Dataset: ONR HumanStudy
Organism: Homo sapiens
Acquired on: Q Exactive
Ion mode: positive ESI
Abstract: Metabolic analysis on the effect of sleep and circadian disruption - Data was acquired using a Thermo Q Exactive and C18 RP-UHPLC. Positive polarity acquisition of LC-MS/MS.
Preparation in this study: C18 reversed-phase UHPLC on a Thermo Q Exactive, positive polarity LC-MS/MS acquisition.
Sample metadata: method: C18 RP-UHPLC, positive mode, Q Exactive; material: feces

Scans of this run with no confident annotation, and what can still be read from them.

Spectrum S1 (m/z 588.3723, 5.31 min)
strong (>30%): 59.0495 [C3H7O+] 89.0596 [C4H9O2+] 93.0698 [C7H9+] 125.0976 227.1276 [C12H19O4+]
medium (5-30%): 55.0546 [C4H7+] 57.0703 [C4H9+] 71.0857 [C5H11+] 81.0699 [C6H9+] 83.0492 [C5H7O+] 91.0550 [C7H7+] 95.0500 [C6H7O+] 95.0854 [C7H11+] 97.1011 [C7H13+] 101.0607 [C5H9O2+] 107.0854 [C8H11+] 109.1011 [C8H13+] 111.0816 [C7H11O+] 121.0648 [C8H9O+] 133.0860 [C6H13O3+] 189.1119 [C9H17O4+] 447.3477 [C28H47O4+ (C2H7NO6 lost)]
Interpretation: Ion C30H54NO10+, likely [M+NH4]+ of C30H50O10; structure open. A better scan would help confirm this. Confidence 0.81.

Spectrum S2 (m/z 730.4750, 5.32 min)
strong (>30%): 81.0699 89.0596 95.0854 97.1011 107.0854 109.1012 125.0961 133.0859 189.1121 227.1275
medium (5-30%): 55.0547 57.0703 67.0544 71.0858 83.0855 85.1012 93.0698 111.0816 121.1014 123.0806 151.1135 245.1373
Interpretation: Ranked ion formulas (unconfirmed): C38H68NO12+ 0.09. Fragments with one fitting formula: 121.1014 C9H13+, 97.1011 C7H13+, 89.0596 C4H9O2+, 85.1012 C6H13+, 83.0855 C6H11+, 71.0858 C5H11+, 67.0544 C5H7+, 57.0703 C4H9+, 55.0547 C4H7+. Commonly read as 89.0596 (polyethylene glycol unit), though other structures fit.

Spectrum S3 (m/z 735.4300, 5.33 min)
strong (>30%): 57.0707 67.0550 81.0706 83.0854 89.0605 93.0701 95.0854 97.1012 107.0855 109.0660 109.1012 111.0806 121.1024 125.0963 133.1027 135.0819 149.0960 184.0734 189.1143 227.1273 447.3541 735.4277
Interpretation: Fragments with one fitting formula: 121.1024 C9H13+, 109.0660 C7H9O+, 97.1012 C7H13+, 93.0701 C7H9+, 89.0605 C4H9O2+, 83.0854 C6H11+, 81.0706 C6H9+, 67.0550 C5H7+, 57.0707 C4H9+. Commonly read as 89.0605 (polyethylene glycol unit), though other structures fit.

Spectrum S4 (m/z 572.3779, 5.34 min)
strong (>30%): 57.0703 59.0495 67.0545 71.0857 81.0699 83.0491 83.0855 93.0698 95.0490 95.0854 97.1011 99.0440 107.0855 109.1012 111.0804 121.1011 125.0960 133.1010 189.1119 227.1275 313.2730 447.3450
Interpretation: Ranked ion formulas (unconfirmed): C30H54NO9+ 0.17. Fragments with one fitting formula: 97.1011 C7H13+, 83.0855 C6H11+, 71.0857 C5H11+, 67.0545 C5H7+, 59.0495 C3H7O+, 57.0703 C4H9+.

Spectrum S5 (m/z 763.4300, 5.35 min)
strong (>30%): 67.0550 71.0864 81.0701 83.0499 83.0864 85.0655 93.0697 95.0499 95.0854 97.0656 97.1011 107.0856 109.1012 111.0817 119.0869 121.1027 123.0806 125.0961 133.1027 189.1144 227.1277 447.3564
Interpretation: Fragments with one fitting formula: 121.1027 C9H13+, 111.0817 C7H11O+, 97.1011 C7H13+, 83.0864 C6H11+, 81.0701 C6H9+, 71.0864 C5H11+, 67.0550 C5H7+.

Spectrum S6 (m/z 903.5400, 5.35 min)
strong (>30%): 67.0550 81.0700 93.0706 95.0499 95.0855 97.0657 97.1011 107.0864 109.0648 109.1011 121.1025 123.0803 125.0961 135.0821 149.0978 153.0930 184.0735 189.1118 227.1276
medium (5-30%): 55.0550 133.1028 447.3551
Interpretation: Fragments with one fitting formula: 121.1025 C9H13+, 107.0864 C8H11+, 97.1011 C7H13+, 93.0706 C7H9+, 67.0550 C5H7+, 55.0550 C4H7+.

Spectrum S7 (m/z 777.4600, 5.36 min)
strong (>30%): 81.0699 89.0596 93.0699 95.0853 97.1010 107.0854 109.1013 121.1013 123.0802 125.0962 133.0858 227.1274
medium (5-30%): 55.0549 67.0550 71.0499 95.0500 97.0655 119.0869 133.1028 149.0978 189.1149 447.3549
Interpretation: Fragments with one fitting formula: 97.1010 C7H13+, 89.0596 C4H9O2+, 67.0550 C5H7+, 55.0549 C4H7+. Commonly read as 89.0596 (polyethylene glycol unit), though other structures fit.

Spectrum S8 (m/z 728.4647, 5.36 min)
strong (>30%): 57.0703 [C4H9+] 67.0545 [C5H7+] 71.0858 [C5H11+] 81.0700 [C6H9+] 83.0855 [C6H11+] 89.0597 [C4H9O2+] 93.0699 [C7H9+] 95.0853 [C7H11+] 97.1011 [C7H13+] 99.0440 [C5H7O2+] 107.0855 [C8H11+] 109.1011 [C8H13+] 111.0816 [C7H11O+] 123.0804 125.0961 151.1137 189.1144 227.1273 [C12H19O4+]
medium (5-30%): 83.0491 [C5H7O+] 95.0500 [C6H7O+] 133.1011 [C10H13+] 149.0964 [C10H13O+]
Interpretation: Best ion formula, uncertain: C38H66NO12+. Confidence 0.79.

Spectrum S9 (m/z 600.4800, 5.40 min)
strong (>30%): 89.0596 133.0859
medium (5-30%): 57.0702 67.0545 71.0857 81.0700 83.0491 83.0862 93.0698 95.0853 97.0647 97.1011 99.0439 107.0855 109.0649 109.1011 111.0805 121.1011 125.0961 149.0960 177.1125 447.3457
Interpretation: Ranked ion formulas (unconfirmed): C34H66NO7+ 0.28. Fragments with one fitting formula: 97.1011 C7H13+, 89.0596 C4H9O2+, 83.0862 C6H11+, 71.0857 C5H11+, 67.0545 C5H7+, 57.0702 C4H9+. Commonly read as 89.0596 (polyethylene glycol unit), though other structures fit.

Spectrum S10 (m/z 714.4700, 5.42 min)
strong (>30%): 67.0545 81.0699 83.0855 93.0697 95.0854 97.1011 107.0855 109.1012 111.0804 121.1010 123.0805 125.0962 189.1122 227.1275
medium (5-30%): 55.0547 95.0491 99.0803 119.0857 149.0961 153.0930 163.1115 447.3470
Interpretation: Fragments with one fitting formula: 119.0857 C9H11+, 97.1011 C7H13+, 83.0855 C6H11+, 67.0545 C5H7+, 55.0547 C4H7+.

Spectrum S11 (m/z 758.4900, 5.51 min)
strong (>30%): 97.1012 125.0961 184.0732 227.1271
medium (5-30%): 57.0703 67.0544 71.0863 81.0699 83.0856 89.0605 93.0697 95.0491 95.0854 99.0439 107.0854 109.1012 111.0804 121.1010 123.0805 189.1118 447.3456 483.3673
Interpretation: Fragments with one fitting formula: 97.1012 C7H13+, 89.0605 C4H9O2+, 83.0856 C6H11+, 71.0863 C5H11+, 67.0544 C5H7+, 57.0703 C4H9+.

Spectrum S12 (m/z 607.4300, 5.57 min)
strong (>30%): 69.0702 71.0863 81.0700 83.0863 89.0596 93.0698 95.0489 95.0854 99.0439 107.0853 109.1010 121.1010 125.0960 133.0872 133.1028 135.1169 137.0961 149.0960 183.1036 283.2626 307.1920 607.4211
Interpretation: Fragments with one fitting formula: 89.0596 C4H9O2+, 83.0863 C6H11+, 71.0863 C5H11+, 69.0702 C5H9+. Commonly read as 89.0596 (polyethylene glycol unit), though other structures fit.

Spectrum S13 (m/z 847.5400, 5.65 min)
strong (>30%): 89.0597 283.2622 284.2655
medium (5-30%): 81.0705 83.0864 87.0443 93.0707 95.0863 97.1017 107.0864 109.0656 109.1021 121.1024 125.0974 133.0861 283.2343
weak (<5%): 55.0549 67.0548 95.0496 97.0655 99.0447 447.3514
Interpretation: Fragments with one fitting formula: 121.1024 C9H13+, 109.1021 C8H13+, 107.0864 C8H11+, 97.1017 C7H13+, 95.0863 C7H11+, 93.0707 C7H9+, 89.0597 C4H9O2+, 87.0443 C4H7O2+, 83.0864 C6H11+, 81.0705 C6H9+. Commonly read as 89.0597 (polyethylene glycol unit), though other structures fit.

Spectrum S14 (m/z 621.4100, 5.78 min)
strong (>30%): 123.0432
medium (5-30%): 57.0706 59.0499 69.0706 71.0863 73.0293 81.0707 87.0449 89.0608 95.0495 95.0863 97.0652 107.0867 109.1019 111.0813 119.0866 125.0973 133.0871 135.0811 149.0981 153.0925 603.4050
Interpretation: Ranked ion formulas (unconfirmed): C39H57O6+ 0.11. Fragments with one fitting formula: 109.1019 C8H13+, 107.0867 C8H11+, 95.0863 C7H11+, 89.0608 C4H9O2+, 87.0449 C4H7O2+, 81.0707 C6H9+, 73.0293 C3H5O2+, 71.0863 C5H11+, 69.0706 C5H9+, 59.0499 C3H7O+, 57.0706 C4H9+.

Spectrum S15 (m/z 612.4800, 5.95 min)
strong (>30%): 111.0815 [C7H11O+] 149.0979 153.0910 [C9H13O2+]
medium (5-30%): 71.0862 [C5H11+] 81.0706 [C6H9+] 89.0603 93.0705 [C7H9+] 95.0500 [C6H7O+] 95.0861 [C7H11+] 101.0717 107.0863 [C8H11+] 109.0657 [C7H9O+] 123.0819 125.0974 135.0818 [C9H11O+] 165.0930 167.1086 183.1039 195.1037 275.1652 [C17H23O3+] 293.1764 [C17H25O4+] 437.3669 [C27H49O4+ (C8H17NO3 lost)]
Interpretation: Best ion formula, uncertain: C35H66NO7+. Confidence 0.56.

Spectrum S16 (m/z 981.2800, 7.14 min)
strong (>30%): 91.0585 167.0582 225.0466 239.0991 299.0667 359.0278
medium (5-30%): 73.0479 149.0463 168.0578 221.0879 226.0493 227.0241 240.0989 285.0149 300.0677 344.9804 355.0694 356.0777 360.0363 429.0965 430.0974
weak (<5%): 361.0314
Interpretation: Reads as siloxane background ion. Confidence 0.95.

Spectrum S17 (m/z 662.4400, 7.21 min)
strong (>30%): 59.0499 [C3H7O+] 73.0285 [C3H5O2+] 255.0575 495.2728
medium (5-30%): 57.0706 [C4H9+] 71.0861 [C5H11+] 85.1017 [C6H13+] 89.0605 [C4H9O2+] 90.9773 205.1088 213.0350 256.0651 [C7H14NO9+] 291.2338 [C19H31O2+] 323.0474 393.9541 400.9307 439.2126 [C19H35O11+] 551.3342 553.9730 607.4024 [C31H59O11+ (C3H5N lost)]
Interpretation: Best ion formula, uncertain: C34H64NO11+. The call may need more than this one scan. Confidence 0.53.

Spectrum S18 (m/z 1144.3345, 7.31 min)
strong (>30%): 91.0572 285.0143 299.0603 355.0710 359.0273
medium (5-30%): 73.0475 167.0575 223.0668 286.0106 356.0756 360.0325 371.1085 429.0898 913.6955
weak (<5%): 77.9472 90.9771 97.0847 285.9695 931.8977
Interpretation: Reads as siloxane background ion. Confidence 0.95.

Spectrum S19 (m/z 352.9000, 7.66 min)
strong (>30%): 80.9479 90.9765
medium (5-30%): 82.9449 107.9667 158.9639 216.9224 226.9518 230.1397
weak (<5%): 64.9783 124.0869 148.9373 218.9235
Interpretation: Reads as inorganic or metal-containing ion. Confidence 0.80.

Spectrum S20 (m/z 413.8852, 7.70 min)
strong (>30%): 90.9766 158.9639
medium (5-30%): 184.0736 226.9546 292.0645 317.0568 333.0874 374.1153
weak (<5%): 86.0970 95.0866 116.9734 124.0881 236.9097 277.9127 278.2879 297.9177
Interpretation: Reads as inorganic or metal-containing ion. A better scan would help confirm this. Confidence 0.78.

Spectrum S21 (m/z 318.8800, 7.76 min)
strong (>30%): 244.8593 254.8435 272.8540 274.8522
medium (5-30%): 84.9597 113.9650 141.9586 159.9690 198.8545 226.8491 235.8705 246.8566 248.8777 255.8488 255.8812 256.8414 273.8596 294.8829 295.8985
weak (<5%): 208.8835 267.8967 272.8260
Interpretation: Reads as inorganic or metal-containing ion. Confidence 0.80.
